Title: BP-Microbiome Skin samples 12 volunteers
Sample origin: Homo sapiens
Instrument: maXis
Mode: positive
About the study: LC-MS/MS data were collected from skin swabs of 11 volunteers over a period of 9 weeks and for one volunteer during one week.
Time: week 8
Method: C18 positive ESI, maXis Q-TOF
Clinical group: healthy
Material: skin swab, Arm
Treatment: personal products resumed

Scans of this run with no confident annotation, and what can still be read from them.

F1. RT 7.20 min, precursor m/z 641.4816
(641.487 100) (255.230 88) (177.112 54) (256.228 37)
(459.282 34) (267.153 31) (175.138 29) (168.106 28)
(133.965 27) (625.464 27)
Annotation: Tentative composition C33H69O11+. A better scan would help confirm this. Much of the strong signal is not assigned to this ion.

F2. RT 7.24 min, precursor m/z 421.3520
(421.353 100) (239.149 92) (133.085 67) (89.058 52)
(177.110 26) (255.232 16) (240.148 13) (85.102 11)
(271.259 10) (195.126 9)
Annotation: C23H49O6+; most likely C23H48O6 as [M+H]+. No structure assigned. A better scan would help confirm this.
Annotated peaks: 85.102 C6H13+; 239.149 C10H23O6+; 421.353 precursor
Ranked candidates for C23H48O6 [M+H]+: 2-[2-[2-[2-(2-tridecoxyethoxy)ethoxy]ethoxy]ethoxy]ethanol, CCCCCCCCCCCCCOCCOCCOCCOCCOCCO 0.26; CCCCCCCOCCOCCOCCOCCOCCOCCCCCC 0.06; CCCCCCCCOCCOCCOCCOCCOCCOCCCCC 0.05; CCC(CCCCCCOCCOCCOCCOCCOCCO)CC(C)C 0.03; CCCCCCCC(CCCCC)OCCOCCOCCOCCOCCO 0.03; other 0.57

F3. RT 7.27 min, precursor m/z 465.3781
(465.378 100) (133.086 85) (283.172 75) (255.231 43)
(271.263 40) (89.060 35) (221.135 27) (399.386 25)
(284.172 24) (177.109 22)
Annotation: Tentative composition C25H53O7+. Much of the strong signal is not assigned to this ion.

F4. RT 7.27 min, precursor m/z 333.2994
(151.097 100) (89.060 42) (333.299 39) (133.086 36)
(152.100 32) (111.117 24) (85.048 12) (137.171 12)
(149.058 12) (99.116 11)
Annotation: C19H41O4+; most likely C19H40O4 as [M+H]+. No structure assigned.
Annotated peaks: 99.116 C7H15+; 111.117 C8H15+; 151.097 C6H15O4+; 333.299 precursor
Ranked candidates for C19H40O4 [M+H]+: 2-[2-(2-tridecoxyethoxy)ethoxy]ethanol, CCCCCCCCCCCCCOCCOCCOCCO 0.38; 1-[2-[2-(2-hexoxyethoxy)ethoxy]ethoxy]heptane, CCCCCCCOCCOCCOCCOCCCCCC 0.04; 2-[2-(2-tridecan-6-yloxyethoxy)ethoxy]ethanol, CCCCCCCC(CCCCC)OCCOCCOCCO 0.03; 2-[2-[2-(2-pentyloctoxy)ethoxy]ethoxy]ethanol, CCCCCCC(CCCCC)COCCOCCOCCO 0.03; other 0.52

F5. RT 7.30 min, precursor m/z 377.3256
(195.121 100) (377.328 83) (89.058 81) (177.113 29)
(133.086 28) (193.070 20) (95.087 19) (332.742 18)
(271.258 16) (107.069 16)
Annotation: Tentative composition C21H45O5+. A better scan would help confirm this.

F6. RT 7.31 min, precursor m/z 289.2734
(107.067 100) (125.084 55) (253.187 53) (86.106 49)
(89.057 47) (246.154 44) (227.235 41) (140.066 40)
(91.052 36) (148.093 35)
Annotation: Ion formula C17H37O3+; adduct and structure open. A better scan would help confirm this. Much of the strong signal is not assigned to this ion.

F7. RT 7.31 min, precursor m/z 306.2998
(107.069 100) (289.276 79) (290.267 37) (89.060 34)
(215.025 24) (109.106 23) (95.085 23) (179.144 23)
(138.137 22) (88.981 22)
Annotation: Tentative composition C17H40NO3+. This ion alone may not settle the call.

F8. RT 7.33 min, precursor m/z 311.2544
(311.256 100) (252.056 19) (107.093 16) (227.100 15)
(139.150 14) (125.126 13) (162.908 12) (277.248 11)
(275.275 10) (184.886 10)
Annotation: Ion formula C17H36NaO3+; adduct and structure open. This ion alone may not settle the call.

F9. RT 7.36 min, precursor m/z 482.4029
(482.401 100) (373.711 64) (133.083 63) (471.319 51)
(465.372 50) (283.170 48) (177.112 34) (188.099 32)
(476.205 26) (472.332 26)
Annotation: Tentative composition C25H56NO7+. A better scan would help confirm this. Much of the strong signal is not assigned to this ion.

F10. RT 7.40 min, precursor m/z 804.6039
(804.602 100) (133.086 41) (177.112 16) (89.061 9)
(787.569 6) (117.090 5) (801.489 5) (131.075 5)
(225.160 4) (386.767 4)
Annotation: Tentative composition C40H86NO14+.
Annotated peaks: 89.061 C4H9O2+; 117.090 C6H13O2+; 133.086 C6H13O3+; 177.112 C8H17O4+; 804.602 precursor
Ranked candidates for C40H82O14 [M+NH4]+: CCCCCCCCCCCCCCOCCOCCOCCOCCOCCOCCOCCOCCOCCOCCOCCOCCOCCO 0.20; other 0.80

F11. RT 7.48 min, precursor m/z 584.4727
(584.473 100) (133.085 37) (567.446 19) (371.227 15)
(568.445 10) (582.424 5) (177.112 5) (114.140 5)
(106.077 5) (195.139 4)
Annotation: Tentative composition C30H66NO9+.
Annotated peaks: 133.085 C6H13O3+; 177.112 C8H17O4+; 195.139 C12H19O2+; 371.227 C16H35O9+; 567.446 C30H63O9+; 568.445 C29H62NO9+; 584.473 precursor

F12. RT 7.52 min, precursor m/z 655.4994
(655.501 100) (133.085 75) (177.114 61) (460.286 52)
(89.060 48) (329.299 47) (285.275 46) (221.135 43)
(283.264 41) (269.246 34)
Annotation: C34H71O11+; most likely C34H70O11 as [M+H]+. No structure assigned.

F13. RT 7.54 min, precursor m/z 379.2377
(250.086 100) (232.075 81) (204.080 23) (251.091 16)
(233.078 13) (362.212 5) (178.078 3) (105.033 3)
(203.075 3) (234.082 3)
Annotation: Tentatively Octocrylene, CCCCC(CC)COC(=O)C(C#N)=C(c1ccccc1)c1ccccc1 (C24H27NO2, [M+NH4]+).
Annotated peaks: 204.080 C15H10N+; 250.086 C16H12NO2+; 362.212 C24H28NO2+
Ranked candidates for C24H27NO2 [M+NH4]+: Octocrylene, CCCCC(CC)COC(=O)C(C#N)=C(c1ccccc1)c1ccccc1 0.55; other 0.45

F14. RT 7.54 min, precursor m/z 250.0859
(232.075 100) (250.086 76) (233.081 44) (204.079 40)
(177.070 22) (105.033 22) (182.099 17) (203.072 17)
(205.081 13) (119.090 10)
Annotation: C16H12NO2+; most likely C16H11NO2 as [M+H]+. No structure assigned. A better scan would help confirm this.
Annotated peaks: 105.033 C7H5O+; 177.070 C14H9+; 204.079 C15H10N+; 232.075 C16H10NO+; 250.086 precursor

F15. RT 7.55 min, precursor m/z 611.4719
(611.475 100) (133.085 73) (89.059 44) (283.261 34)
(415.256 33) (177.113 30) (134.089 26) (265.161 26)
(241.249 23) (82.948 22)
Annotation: Tentative composition C32H67O10+.

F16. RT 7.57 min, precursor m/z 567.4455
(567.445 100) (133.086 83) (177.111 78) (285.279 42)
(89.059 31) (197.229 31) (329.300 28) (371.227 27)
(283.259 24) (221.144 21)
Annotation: Tentatively CCCCCCCCCCCCCCOCCOCCOCCOCCOCCOCCOCCOCCO or a related isomer (C30H62O9, [M+H]+).

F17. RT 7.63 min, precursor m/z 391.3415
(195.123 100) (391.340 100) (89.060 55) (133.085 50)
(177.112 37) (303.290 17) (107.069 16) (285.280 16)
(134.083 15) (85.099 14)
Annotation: Tentative composition C22H47O5+.
Annotated peaks: 107.069 C4H11O3+; 195.123 C8H19O5+; 285.280 C18H37O2+; 303.290 C18H39O3+; 391.340 precursor
Ranked candidates for C22H46O5 [M+H]+: 2-[2-[2-(2-tetradecoxyethoxy)ethoxy]ethoxy]ethanol, CCCCCCCCCCCCCCOCCOCCOCCOCCO 0.38; 2-[2-[2-(2-tetradecan-6-yloxyethoxy)ethoxy]ethoxy]ethanol, CCCCCCCCC(CCCCC)OCCOCCOCCOCCO 0.04; other 0.58

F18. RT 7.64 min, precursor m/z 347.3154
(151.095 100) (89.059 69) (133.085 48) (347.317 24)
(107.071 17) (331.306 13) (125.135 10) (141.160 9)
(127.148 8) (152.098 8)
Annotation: Tentatively 2-[2-(2-tetradecoxyethoxy)ethoxy]ethanol, CCCCCCCCCCCCCCOCCOCCOCCO or a related isomer (C20H42O4, [M+H]+). A better scan would help confirm this.
Annotated peaks: 107.071 C4H11O3+; 127.148 C9H19+; 151.095 C6H15O4+; 347.317 precursor
Ranked candidates for C20H42O4 [M+H]+: 2-[2-(2-tetradecoxyethoxy)ethoxy]ethanol, CCCCCCCCCCCCCCOCCOCCOCCO 0.58; other 0.42

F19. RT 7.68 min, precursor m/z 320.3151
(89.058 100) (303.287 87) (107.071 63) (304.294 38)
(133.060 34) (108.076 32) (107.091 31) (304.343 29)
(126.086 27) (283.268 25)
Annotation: Ion formula C18H42NO3+; adduct and structure open. A better scan would help confirm this. Much of the strong signal is not assigned to this ion.

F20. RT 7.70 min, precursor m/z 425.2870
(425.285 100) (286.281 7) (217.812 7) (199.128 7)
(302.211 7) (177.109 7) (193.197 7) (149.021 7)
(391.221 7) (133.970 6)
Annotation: Tentative composition C22H42NaO6+. This ion alone may not settle the call.

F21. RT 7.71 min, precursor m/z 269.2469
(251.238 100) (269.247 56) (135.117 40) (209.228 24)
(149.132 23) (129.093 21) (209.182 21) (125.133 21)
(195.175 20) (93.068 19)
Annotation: Ion formula C17H33O2+; adduct and structure open.

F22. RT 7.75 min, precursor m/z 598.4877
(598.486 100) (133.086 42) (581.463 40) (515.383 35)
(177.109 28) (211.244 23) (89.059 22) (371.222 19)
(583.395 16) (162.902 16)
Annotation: Tentative composition C31H68NO9+. Much of the strong signal is not assigned to this ion.

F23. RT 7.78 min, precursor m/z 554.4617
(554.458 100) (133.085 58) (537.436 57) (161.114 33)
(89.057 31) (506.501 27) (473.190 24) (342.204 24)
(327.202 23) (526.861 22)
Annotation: Ion formula C29H64NO8+; adduct and structure open. A better scan would help confirm this. Much of the strong signal is not assigned to this ion.

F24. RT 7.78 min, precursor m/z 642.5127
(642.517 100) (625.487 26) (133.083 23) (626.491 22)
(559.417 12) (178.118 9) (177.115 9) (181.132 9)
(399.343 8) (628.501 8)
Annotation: Tentative composition C33H72NO10+. A better scan would help confirm this.

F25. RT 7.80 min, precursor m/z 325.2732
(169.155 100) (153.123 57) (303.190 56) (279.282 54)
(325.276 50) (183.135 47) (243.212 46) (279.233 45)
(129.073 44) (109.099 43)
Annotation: Tentative composition C20H37O3+. A better scan would help confirm this. Much of the strong signal is not assigned to this ion.

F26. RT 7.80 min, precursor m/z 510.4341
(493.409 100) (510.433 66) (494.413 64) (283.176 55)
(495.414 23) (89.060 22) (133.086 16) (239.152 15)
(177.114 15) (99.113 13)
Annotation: Tentative composition C27H60NO7+. A better scan would help confirm this.

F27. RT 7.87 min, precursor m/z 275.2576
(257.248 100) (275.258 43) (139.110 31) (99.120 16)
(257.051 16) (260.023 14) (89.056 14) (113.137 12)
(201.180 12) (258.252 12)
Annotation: Tentative composition C16H35O3+. A better scan would help confirm this.

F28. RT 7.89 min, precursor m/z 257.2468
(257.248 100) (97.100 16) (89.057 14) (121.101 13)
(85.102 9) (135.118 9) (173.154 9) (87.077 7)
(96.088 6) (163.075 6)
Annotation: Ion formula C16H33O2+; adduct and structure open.

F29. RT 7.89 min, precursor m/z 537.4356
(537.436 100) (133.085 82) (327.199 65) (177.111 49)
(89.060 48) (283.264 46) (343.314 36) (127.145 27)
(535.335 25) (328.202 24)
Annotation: Ion formula C29H61O8+; adduct and structure open. A better scan would help confirm this.

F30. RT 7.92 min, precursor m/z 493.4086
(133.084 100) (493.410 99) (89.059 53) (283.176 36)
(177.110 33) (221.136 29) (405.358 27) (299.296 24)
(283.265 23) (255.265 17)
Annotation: C27H57O7+; most likely C27H56O7 as [M+H]+. No structure assigned. Likely class: Organooxygen compounds. A better scan would help confirm this.
Annotated peaks: 283.176 C12H27O7+; 299.296 C19H39O2+; 405.358 C23H49O5+; 493.410 precursor
Ranked candidates for C27H56O7 [M+H]+: CCCCCCCCCCCCCCCOCCOCCOCCOCCOCCOCCO 0.41; CC(C)CCCC(C)CCCC(C)CCOCCOCCOCCOCCOCCOCCO 0.03; other 0.56

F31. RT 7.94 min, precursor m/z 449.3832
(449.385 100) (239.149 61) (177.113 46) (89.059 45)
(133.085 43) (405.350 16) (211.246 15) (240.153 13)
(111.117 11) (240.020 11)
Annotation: C25H53O6+; most likely C25H52O6 as [M+H]+. No structure assigned.
Annotated peaks: 111.117 C8H15+; 239.149 C10H23O6+; 449.385 precursor
Ranked candidates for C25H52O6 [M+H]+: CCCCCCCCCCCCCCCOCCOCCOCCOCCOCCO 0.38; CCCCCCCCCCOCCOCCOCCOCCOCCOCCCCC 0.09; CCCCCCCCOCCOCCOCCOCCOCCOCCCCCCC 0.08; other 0.45

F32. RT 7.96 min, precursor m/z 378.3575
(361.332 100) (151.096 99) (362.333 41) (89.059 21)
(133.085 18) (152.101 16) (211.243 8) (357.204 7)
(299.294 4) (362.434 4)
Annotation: Tentatively 2-[2-(2-pentadecoxyethoxy)ethoxy]ethanol, CCCCCCCCCCCCCCCOCCOCCOCCO or a related isomer (C21H44O4, [M+NH4]+).
Annotated peaks: 151.096 C6H15O4+; 299.294 C19H39O2+; 361.332 C21H45O4+
Ranked candidates for C21H44O4 [M+NH4]+: 2-[2-(2-pentadecoxyethoxy)ethoxy]ethanol, CCCCCCCCCCCCCCCOCCOCCOCCO 0.60; other 0.40

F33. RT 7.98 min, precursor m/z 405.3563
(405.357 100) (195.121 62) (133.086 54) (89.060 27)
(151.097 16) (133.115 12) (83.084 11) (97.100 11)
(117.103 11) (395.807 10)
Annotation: Tentative composition C23H49O5+.
Annotated peaks: 97.100 C7H13+; 151.097 C6H15O4+; 195.121 C8H19O5+; 405.357 precursor
Ranked candidates for C23H48O5 [M+H]+: 2-[2-[2-(2-pentadecoxyethoxy)ethoxy]ethoxy]ethanol, CCCCCCCCCCCCCCCOCCOCCOCCOCCO 0.30; other 0.70

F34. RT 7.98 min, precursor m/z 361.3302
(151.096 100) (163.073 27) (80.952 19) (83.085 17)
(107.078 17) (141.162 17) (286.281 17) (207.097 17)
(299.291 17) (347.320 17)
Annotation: Tentative composition C21H45O4+. A better scan would help confirm this. Much of the strong signal is not assigned to this ion.
